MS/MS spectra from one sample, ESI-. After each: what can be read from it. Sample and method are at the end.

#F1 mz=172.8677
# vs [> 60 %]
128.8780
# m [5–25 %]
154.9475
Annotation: Reads as inorganic or metal-containing ion. Estimated probability 0.80. Eluted at 6.6 min. Energy setting: 57.

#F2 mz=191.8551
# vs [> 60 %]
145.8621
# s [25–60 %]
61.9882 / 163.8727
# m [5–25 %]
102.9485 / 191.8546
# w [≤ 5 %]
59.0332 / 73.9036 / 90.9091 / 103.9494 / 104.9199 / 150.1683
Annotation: Reads as inorganic or metal-containing ion. Estimated probability 0.80. Eluted at 6.6 min. Energy setting: 57.

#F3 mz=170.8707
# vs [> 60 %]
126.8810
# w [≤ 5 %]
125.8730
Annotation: Reads as inorganic or metal-containing ion. Estimated probability 0.80. Eluted at 6.6 min. Energy setting: 57.

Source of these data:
Acquired on: Thermo Q Exactive HF hybrid Orbitrap
Run type: blank
Dataset: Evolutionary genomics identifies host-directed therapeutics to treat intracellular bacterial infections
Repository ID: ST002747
